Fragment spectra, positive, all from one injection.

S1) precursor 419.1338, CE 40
223.0598	100 (C11H11O5+)
181.0496	94 (C9H9O4+)
167.0703	70 (C9H11O3+)
151.0388	52 (C8H7O3+)
233.0811	51 (C13H13O4+)
209.0805	39 (C11H13O4+)
177.0549	35 (C10H9O3+)
191.0702	29 (C11H11O3+)
273.1264	25
145.0652	20 (C10H9O+)
195.0646	20
249.1125	20 (C14H17O4+)
55.0187	19 (C3H3O+)
277.0695	19
ID: Ion C21H23O9+, likely [M+H]+ of C21H22O9; structure open. The spectrum may be mixed. It comes off at 5.6 min.

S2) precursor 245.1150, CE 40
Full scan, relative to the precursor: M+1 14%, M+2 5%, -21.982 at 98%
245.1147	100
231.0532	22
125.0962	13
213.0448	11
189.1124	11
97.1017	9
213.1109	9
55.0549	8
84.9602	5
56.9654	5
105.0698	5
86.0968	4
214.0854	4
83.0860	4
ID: Small ions: 105.0698 C8H9+, 97.1017 C7H13+, 86.0968 C5H12N+, 83.0860 C6H11+, 55.0549 C4H7+. Possible markers: 86.0968 (leucine or isoleucine immonium). It comes off at 5.6 min.

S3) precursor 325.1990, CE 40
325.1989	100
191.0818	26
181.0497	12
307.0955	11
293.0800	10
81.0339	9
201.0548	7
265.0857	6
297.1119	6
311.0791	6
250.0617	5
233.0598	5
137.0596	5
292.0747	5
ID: Small ions: 81.0339 C5H5O+. The spectrum may be mixed. It comes off at 5.6 min.

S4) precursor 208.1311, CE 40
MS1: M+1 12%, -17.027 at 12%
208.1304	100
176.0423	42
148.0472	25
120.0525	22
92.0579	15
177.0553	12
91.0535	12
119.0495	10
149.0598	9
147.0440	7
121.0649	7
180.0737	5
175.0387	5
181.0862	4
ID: Not annotated. It comes off at 5.6 min.

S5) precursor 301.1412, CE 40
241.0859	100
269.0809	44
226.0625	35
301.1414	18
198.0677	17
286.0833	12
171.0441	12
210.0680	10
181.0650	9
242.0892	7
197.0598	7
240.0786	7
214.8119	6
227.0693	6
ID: Ion formula probably C16H22NaO4+. May be an in-source fragment. Some main peaks are unassigned, so the spectrum may be mixed. The spectrum may be mixed. It comes off at 5.6 min.

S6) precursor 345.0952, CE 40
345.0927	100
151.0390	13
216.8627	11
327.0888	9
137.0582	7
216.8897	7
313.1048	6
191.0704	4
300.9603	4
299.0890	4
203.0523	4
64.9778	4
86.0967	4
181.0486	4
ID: Small ions: 86.0967 C5H12N+. Possible markers: 86.0967 (leucine or isoleucine immonium). The spectrum may be mixed. It comes off at 5.6 min.

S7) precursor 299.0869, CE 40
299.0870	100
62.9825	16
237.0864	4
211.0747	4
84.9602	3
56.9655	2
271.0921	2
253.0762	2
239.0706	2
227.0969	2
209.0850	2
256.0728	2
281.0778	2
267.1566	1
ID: No annotation. The spectrum may be mixed. It comes off at 5.6 min.

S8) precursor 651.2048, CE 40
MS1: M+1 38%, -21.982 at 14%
651.2040	100 (C32H36NaO13+ (precursor))
456.1392	11 (C22H25NaO9+•)
205.0477	9 (C9H10NaO4+)
300.9691	6
230.0557	6 (C11H11NaO4+•)
457.1467	5 (C22H26NaO9+)
621.1930	2 (C31H34NaO12+)
207.0677	2
303.0850	2 (C14H16NaO6+)
331.2103	2
267.9420	2
427.1344	2
189.0530	2 (C9H10NaO3+)
262.1999	2
ID: Ion C32H36NaO13+, likely [M+Na]+ of C32H36O13; structure open. It comes off at 5.6 min.

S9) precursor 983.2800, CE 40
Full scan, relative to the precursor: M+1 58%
759.2100	100 (C34H40NaO18+)
983.2766	67 (C45H52NaO23+ (precursor))
217.8195	7
175.0392	3
759.3690	3
207.0650	3
760.2100	3
391.0983	3
217.8449	2
119.0486	2
759.0479	2
300.9796	2
759.3431	2
409.1092	2
ID: Ion C45H52NaO23+, likely [M+Na]+ of C45H52O23; structure open. It comes off at 5.6 min.
Ranked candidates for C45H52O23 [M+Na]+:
  COc1cc(C=CC(=O)OC2OC(COC3OC(CO)C(O)C(O)C3OC(=O)C=Cc3cc(OC)c(O)c(OC)c3)C(O)C(O)C2OC(=O)C=Cc2cc(OC)c(O)c(OC)c2)cc(OC)c1O, p=29%
  COc1cc(C=CC(=O)OCC2OC(OC3(CO)OC(CO)C(OC(=O)C=Cc4cc(OC)c(O)c(OC)c4)C3OC(=O)C=Cc3cc(OC)c(O)c(OC)c3)C(O)C(O)C2O)cc(OC)c1O, p=5%
  COc1cc(C=CC(=O)OCC2OC(OCC3OC(OC(=O)C=Cc4cc(OC)c(O)c(OC)c4)C(OC(=O)C=Cc4cc(OC)c(O)c(OC)c4)C(O)C3O)C(O)C(O)C2O)cc(OC)c1O, p=4%
  COc1cc(C=CC(=O)OCC2OC(OC3(CO)OC(COC(=O)C=Cc4cc(OC)c(O)c(OC)c4)C(O)C3OC(=O)C=Cc3cc(OC)c(O)c(OC)c3)C(O)C(O)C2O)cc(OC)c1O, p=3%
  other, p=59%

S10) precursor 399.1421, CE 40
399.1422	100 (C20H24NaO7+ (precursor))
204.0761	18 (C10H13NaO3+•)
204.0402	15 (C9H9NaO4+•)
232.0709	11 (C11H13NaO4+•)
181.0485	9 (C7H10NaO4+)
367.0759	8
201.0526	8 (C10H10NaO3+)
218.0544	8 (C10H11NaO4+•)
167.0704	6 (C9H11O3+)
369.1312	6 (C19H22NaO6+)
187.0369	4 (C9H8NaO3+)
367.2110	4
381.1837	4
176.0450	4 (C8H9NaO3+•)
ID: Ion C20H24NaO7+, likely [M+Na]+ of C20H24O7; structure open. The spectrum may be mixed. It comes off at 5.6 min.

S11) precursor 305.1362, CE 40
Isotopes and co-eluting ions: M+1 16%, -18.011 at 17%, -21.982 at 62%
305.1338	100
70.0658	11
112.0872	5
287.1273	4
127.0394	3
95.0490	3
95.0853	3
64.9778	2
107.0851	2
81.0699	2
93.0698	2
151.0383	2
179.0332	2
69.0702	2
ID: Losses from the precursor: H2O to 287.1273. Small ions: 127.0394 C6H7O3+, 112.0872 C5H10N3+, 107.0851 C8H11+, 95.0853 C7H11+, 93.0698 C7H9+, 81.0699 C6H9+, 70.0658 C4H8N+, 69.0702 C5H9+. Possible markers: 70.0658 (proline immonium). It comes off at 5.6 min.

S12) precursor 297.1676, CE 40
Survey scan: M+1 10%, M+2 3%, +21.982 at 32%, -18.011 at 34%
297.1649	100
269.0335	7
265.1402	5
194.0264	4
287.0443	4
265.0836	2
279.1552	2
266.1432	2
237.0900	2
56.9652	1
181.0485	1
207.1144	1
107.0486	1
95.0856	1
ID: Small ions: 95.0856 C7H11+. It comes off at 5.6 min.

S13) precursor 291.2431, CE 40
291.2427	100 (C18H31N2O+ (precursor))
274.2164	48 (C18H28NO+)
246.2218	7 (C17H28N+)
120.0810	5 (C8H10N+)
215.1696	5
163.1354	5
275.2196	4
176.1433	3 (C12H18N+)
121.0884	2
107.0728	2
190.1592	1
273.1848	1
93.0701	1
81.0704	1
ID: Ion C18H31N2O+, likely [M+H]+ of C18H30N2O; structure open. Likely class: Pyridines and derivatives. The spectrum may be mixed. It comes off at 5.6 min.

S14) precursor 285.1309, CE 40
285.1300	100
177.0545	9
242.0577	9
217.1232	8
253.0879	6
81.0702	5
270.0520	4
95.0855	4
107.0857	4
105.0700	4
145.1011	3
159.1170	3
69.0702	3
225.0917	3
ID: Small ions: 159.1170 C12H15+, 145.1011 C11H13+, 107.0857 C8H11+, 105.0700 C8H9+, 95.0855 C7H11+, 81.0702 C6H9+, 69.0702 C5H9+. The spectrum may be mixed. It comes off at 5.6 min.

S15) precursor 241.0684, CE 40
241.0664	100 (C9H14NaO6+ (precursor))
181.0477	83 (C7H10NaO4+)
58.0658	33
111.0806	30 (C7H11O+)
229.0017	27
93.0702	26 (C7H9+)
69.0341	26 (C4H5O+)
195.1378	25
81.0704	19 (C6H9+)
129.0911	19 (C7H13O2+)
69.0706	18 (C5H9+)
83.0496	18 (C5H7O+)
129.0549	17 (C6H9O3+)
157.0864	17 (C8H13O3+)
ID: Ion formula probably C9H14NaO6+. The spectrum may be mixed. It comes off at 5.6 min.
Ranked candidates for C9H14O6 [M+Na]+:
  triacetin, CC(=O)OCC(COC(C)=O)OC(C)=O, p=10%
  3-acetyloxy-2-(acetyloxymethyl)-2-methylpropanoic acid, CC(=O)OCC(C)(COC(C)=O)C(=O)O, p=4%
  other, p=86%

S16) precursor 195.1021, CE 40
177.0546	100
195.1016	84 (C11H15O3+ (precursor))
145.0283	56
177.0910	53 (C11H13O2+)
149.0961	26 (C10H13O+)
117.0337	24 (C8H5O+)
135.0804	23 (C9H11O+)
149.0596	16 (C9H9O2+)
121.1013	16 (C9H13+)
107.0858	13 (C8H11+)
151.1117	9 (C10H15O+)
89.0391	7 (C7H5+)
163.0390	7
109.0651	7 (C7H9O+)
ID: Ion C11H15O3+, likely [M+H]+ of C11H14O3; structure open. The spectrum may be mixed. It comes off at 5.6 min.

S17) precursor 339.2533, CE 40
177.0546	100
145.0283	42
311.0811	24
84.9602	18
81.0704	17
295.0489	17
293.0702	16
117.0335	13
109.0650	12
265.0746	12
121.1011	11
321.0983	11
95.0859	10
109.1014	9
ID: Composition C20H35O4+; not identified further. This ion alone may not settle the call. The spectrum may be mixed. It comes off at 5.6 min.

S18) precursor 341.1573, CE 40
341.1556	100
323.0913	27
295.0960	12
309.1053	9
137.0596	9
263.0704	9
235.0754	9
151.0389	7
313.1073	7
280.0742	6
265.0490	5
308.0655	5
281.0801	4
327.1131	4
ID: Likely calcium adduct ion: CaC15H29N2O2S+. The spectrum may be mixed. It comes off at 5.6 min.

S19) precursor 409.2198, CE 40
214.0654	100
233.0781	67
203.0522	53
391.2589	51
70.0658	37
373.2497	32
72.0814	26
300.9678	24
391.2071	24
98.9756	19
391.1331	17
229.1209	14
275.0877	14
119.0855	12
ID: Small ions: 119.0855 C9H11+, 72.0814 C4H10N+, 70.0658 C4H8N+. Possible markers: 70.0658 (proline immonium). The spectrum may be mixed. It comes off at 5.6 min.

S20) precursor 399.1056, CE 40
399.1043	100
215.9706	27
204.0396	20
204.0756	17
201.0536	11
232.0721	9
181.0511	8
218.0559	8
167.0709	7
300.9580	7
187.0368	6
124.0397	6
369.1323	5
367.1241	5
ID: Small ions: 124.0397 C6H6NO2+. The spectrum may be mixed. It comes off at 5.6 min.

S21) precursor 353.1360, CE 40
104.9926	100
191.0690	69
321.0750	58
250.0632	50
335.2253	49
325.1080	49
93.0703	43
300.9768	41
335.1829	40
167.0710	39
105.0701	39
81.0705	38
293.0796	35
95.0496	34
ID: Small ions: 105.0701 C8H9+, 95.0496 C6H7O+, 93.0703 C7H9+, 81.0705 C6H9+. The spectrum may be mixed. It comes off at 5.6 min.

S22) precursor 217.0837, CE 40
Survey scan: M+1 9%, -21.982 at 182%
217.0851	100 (C11H14NaO3+ (precursor))
156.0569	22
121.0650	13 (C8H9O+)
155.0709	12 (C8H11O3+)
199.1122	10
151.0392	9 (C8H7O3+)
81.0704	9 (C6H9+)
111.0443	9 (C6H7O2+)
173.0811	8
171.1172	7
202.0621	7
157.1012	6
153.0562	6
55.0551	6 (C4H7+)
ID: Ion C11H14NaO3+, likely [M+Na]+ of C11H14O3; structure open. This ion alone may not settle the call. It comes off at 5.6 min.

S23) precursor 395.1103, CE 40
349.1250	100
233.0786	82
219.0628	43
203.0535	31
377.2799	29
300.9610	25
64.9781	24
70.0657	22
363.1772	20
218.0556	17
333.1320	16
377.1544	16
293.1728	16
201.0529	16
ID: Small ions: 70.0657 C4H8N+. Possible markers: 70.0657 (proline immonium). The spectrum may be mixed. It comes off at 5.6 min.

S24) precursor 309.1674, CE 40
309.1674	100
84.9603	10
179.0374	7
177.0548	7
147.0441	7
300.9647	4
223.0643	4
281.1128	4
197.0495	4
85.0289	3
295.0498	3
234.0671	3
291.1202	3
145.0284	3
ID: Composition C15H26NaO5+; not identified further. A better scan would help confirm this. The spectrum may be mixed. It comes off at 5.6 min.

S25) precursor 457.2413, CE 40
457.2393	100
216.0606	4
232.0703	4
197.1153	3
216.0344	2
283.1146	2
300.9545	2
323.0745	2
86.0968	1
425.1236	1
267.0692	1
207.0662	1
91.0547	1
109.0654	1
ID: Small ions: 109.0654 C7H9O+, 91.0547 C7H7+, 86.0968 C5H12N+. Possible markers: 91.0547 (benzyl or tropylium), 86.0968 (leucine or isoleucine immonium). The spectrum may be mixed. It comes off at 5.6 min.

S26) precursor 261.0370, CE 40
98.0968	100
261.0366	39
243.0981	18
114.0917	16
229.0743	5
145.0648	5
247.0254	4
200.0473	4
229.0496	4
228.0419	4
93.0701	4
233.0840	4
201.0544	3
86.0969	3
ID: Not annotated. The spectrum may be mixed. It comes off at 5.6 min.

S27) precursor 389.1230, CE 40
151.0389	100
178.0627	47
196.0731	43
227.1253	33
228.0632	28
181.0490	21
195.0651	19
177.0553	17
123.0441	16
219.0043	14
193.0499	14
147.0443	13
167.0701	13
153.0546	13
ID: No confident match or formula. The spectrum may be mixed. It comes off at 5.6 min.

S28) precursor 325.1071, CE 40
325.1065	100 (C19H17O5+ (precursor))
307.0955	53
293.0805	41 (C18H13O4+)
191.0818	33
265.0861	30 (C17H13O3+)
233.0597	22 (C16H9O2+)
205.0652	22 (C15H9O+)
250.0623	22 (C16H10O3+•)
292.0728	19 (C18H12O4+•)
201.0547	19 (C12H9O3+)
137.0598	15 (C8H9O2+)
222.0671	15 (C15H10O2+•)
181.0494	14 (C9H9O4+)
107.0496	14 (C7H7O+)
ID: Composition C19H17O5+; not identified further. The spectrum may be mixed. It comes off at 5.6 min.
Ranked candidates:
  COc1cc(-c2cc3cc(C=CC=O)cc(OC)c3o2)ccc1O as [M+H]+, p=10%
  Decarboxylated 8,5'-diferulic acid, COc1cc(C=Cc2cc(C=CC(=O)O)cc(OC)c2O)ccc1O as [M+H-H2O]+, p=5%
  other, p=85%

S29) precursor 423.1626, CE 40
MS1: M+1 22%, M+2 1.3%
423.1613	100 (C19H28NaO9+ (precursor))
203.0527	73 (C6H12NaO6+)
243.0995	4 (C13H16NaO3+)
204.0563	2
300.9554	1
261.1098	1
ID: Ion C19H28NaO9+, likely [M+Na]+ of C19H28O9; structure open. It comes off at 5.6 min.

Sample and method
Source: Triticum aestivum
MS platform: Thermo Q Exactive HF-X Orbitrap
Run details: method: positive polarity, C18; strain: Zhengmai 7698; extract: 80% methanol; material: grain; cultivar: ZM7698; sample source: wheat grains
Dataset: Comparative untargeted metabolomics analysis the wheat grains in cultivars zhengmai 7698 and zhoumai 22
